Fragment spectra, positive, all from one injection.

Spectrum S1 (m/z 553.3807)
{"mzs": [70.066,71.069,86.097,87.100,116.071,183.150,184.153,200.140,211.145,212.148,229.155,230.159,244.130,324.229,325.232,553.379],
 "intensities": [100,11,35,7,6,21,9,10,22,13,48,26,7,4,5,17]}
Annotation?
Likely formula C28H49N5O6 ([M+H]+, ion C28H50N5O6+). The selected precursor is its M+1 isotope peak. Confidence 0.92. RT = 12.2 min

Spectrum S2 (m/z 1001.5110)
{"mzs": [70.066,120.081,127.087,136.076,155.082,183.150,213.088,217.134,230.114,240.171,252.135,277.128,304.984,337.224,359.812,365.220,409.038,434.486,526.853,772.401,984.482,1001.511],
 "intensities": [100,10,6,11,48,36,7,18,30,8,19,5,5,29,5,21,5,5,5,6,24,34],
 "assignment": ["C4H8N+","C8H10N+","C6H11N2O+","C8H10NO+","C7H11N2O2+","C10H19N2O+","C9H13N2O4+","C13H17N2O+","C9H16N3O4+","C12H22N3O2+","C12H18N3O3+","","","","","C18H29N4O4+","","","","C36H54N9O10+","","C50H69N10O12+ (precursor)"]}
Which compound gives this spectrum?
Tentatively CCC(C)C(NC(=O)C1CCCN1C(=O)CNC(=O)C1CCCN1C(=O)C(Cc1ccccc1)NC(=O)C1CCCN1C(=O)C(N)Cc1ccc(O)cc1)C(=O)N1CCCC1C(=O)NC(CC(N)=O)C(=O)O or a related isomer (C50H68N10O12, [M+H]+). Confidence 0.51. RT = 12.0 min.
Chance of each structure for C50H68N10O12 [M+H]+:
CCC(C)C(NC(=O)C1CCCN1C(=O)CNC(=O)C1CCCN1C(=O)C(Cc1ccccc1)NC(=O)C1CCCN1C(=O)C(N)Cc1ccc(O)cc1)C(=O)N1CCCC1C(=O)NC(CC(N)=O)C(=O)O: 41%
other: 59%

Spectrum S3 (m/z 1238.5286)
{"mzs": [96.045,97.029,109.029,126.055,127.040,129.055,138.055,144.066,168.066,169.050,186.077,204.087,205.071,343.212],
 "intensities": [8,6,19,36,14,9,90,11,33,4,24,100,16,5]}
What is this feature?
Fragments with one fitting formula: 168.066 C8H10NO3+, 144.066 C6H10NO3+, 138.055 C7H8NO2+, 129.055 C6H9O3+, 127.040 C6H7O3+, 126.055 C6H8NO2+, 109.029 C6H5O2+, 97.029 C5H5O2+, 96.045 C5H6NO+. RT = 12.4 min

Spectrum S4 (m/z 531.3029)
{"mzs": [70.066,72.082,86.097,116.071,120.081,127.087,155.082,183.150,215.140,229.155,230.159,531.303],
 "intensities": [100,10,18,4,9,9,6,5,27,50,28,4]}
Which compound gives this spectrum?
Fragments with one fitting formula: 155.082 C7H11N2O2+, 127.087 C6H11N2O+, 120.081 C8H10N+, 86.097 C5H12N+. Often a marker: 86.097 (leucine or isoleucine immonium); isomers are possible. RT = 11.3 min

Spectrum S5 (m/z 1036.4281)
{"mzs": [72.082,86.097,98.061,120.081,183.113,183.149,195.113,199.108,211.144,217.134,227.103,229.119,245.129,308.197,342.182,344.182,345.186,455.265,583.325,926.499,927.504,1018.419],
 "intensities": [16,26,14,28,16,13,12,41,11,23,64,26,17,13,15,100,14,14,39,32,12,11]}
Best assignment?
Precursor loses H2O to 1018.419. Fragments with one fitting formula: 120.081 C8H10N+, 98.061 C5H8NO+, 86.097 C5H12N+. Often a marker: 120.081 (phenylalanine immonium), 86.097 (leucine or isoleucine immonium); isomers are possible. RT = 12.6 min

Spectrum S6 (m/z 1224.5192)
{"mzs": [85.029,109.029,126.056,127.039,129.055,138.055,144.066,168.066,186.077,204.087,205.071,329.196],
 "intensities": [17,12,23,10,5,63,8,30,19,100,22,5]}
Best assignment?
Fragments with one fitting formula: 168.066 C8H10NO3+, 144.066 C6H10NO3+, 138.055 C7H8NO2+, 129.055 C6H9O3+, 127.039 C6H7O3+, 126.056 C6H8NO2+, 109.029 C6H5O2+, 85.029 C4H5O2+. RT = 11.5 min

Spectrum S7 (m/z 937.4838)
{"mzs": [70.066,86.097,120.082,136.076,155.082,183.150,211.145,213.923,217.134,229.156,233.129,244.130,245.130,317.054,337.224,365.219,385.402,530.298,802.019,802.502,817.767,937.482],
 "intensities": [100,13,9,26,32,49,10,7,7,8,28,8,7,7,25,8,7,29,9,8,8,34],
 "assignment": ["C4H8N+","C5H12N+","C8H10N+","C8H10NO+","C7H11N2O2+","C10H19N2O+","C11H19N2O2+","","C13H17N2O+","C11H21N2O3+","C13H17N2O2+","","C14H17N2O2+","","C17H29N4O3+","","C21H49N6+","","","","","C50H65N8O10+ (precursor)"]}
What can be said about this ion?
Best ion formula, uncertain: C50H65N8O10+. Confidence 0.83. RT = 11.4 min

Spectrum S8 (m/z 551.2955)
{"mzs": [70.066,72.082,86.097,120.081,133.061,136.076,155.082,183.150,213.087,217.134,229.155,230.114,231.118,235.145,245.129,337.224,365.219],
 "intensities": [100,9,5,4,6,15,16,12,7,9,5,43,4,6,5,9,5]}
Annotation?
Fragments with one fitting formula: 155.082 C7H11N2O2+, 136.076 C8H10NO+. RT = 12.1 min

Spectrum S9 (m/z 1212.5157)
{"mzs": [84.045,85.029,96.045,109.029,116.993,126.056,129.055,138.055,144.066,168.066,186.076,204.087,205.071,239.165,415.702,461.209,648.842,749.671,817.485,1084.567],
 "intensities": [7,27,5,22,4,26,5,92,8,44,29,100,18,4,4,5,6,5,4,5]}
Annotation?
Fragments with one fitting formula: 168.066 C8H10NO3+, 144.066 C6H10NO3+, 138.055 C7H8NO2+, 126.056 C6H8NO2+, 109.029 C6H5O2+, 96.045 C5H6NO+, 85.029 C4H5O2+, 84.045 C4H6NO+. RT = 11.7 min

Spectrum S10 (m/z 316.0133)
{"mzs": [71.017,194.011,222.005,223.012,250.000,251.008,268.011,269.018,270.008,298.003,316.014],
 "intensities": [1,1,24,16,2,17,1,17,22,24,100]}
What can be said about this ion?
Ranked ion formulas (unconfirmed): C11H10NO8S+ 0.41. Precursor loses H2O to 298.003, CH2O2 to 270.008. RT = 12.3 min

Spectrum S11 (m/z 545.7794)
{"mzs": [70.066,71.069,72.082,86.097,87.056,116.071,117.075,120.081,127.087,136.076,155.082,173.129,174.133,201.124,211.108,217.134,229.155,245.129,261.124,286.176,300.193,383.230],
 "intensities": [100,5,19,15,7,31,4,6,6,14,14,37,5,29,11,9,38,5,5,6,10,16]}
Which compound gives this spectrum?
Fragments with one fitting formula: 173.129 C8H17N2O2+, 155.082 C7H11N2O2+, 136.076 C8H10NO+, 127.087 C6H11N2O+, 120.081 C8H10N+, 116.071 C5H10NO2+, 87.056 C3H7N2O+, 86.097 C5H12N+. Often a marker: 86.097 (leucine or isoleucine immonium); isomers are possible. RT = 11.3 min

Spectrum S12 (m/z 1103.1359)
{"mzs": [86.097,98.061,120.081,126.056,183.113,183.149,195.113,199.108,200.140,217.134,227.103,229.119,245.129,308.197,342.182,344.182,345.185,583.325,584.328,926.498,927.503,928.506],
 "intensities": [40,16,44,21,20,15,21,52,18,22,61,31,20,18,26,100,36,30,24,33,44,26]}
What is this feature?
Fragments with one fitting formula: 126.056 C6H8NO2+, 120.081 C8H10N+, 98.061 C5H8NO+, 86.097 C5H12N+. Often a marker: 120.081 (phenylalanine immonium), 86.097 (leucine or isoleucine immonium); isomers are possible. RT = 12.6 min

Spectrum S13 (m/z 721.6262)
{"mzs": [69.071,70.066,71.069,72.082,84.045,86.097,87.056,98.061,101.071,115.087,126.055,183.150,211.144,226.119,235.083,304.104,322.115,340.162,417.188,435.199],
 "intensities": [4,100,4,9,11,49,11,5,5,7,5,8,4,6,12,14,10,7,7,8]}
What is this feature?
Fragments with one fitting formula: 126.055 C6H8NO2+, 115.087 C5H11N2O+, 98.061 C5H8NO+, 87.056 C3H7N2O+, 86.097 C5H12N+, 84.045 C4H6NO+. Often a marker: 86.097 (leucine or isoleucine immonium); isomers are possible. RT = 12.6 min

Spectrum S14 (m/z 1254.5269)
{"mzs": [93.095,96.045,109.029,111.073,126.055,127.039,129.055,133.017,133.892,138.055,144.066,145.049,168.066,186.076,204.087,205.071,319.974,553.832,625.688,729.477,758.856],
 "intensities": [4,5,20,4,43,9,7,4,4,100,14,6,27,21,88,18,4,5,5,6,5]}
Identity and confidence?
Fragments with one fitting formula: 168.066 C8H10NO3+, 144.066 C6H10NO3+, 138.055 C7H8NO2+, 129.055 C6H9O3+, 127.039 C6H7O3+, 126.055 C6H8NO2+, 109.029 C6H5O2+, 96.045 C5H6NO+. RT = 11.4 min

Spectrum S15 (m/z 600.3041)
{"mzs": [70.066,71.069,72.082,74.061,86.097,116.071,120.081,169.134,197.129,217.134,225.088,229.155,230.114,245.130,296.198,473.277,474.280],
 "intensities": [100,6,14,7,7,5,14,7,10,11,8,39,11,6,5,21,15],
 "assignment": ["C4H8N+","","C4H10N+","C3H8NO+","C5H12N+","C5H10NO2+","C8H10N+","C9H17N2O+","C10H17N2O2+","C13H17N2O+","C10H13N2O4+","C11H21N2O3+","C9H16N3O4+","C14H17N2O2+","C15H26N3O3+","C25H37N4O5+ loss of C5H5NO3",""]}
What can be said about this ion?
Best ion formula, uncertain: C30H42N5O8+. Confidence 0.51. RT = 11.4 min

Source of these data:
Species: Pseudomonas monteilii
Instrument: Q Exactive
Preparation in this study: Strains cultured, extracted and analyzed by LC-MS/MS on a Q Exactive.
This injection: strain: AAU-SR45B
Data set: Tiny Earth JGI strains Batch 1
Tags: Tiny Earth, JGI, Antibiotic Discovery
MassIVE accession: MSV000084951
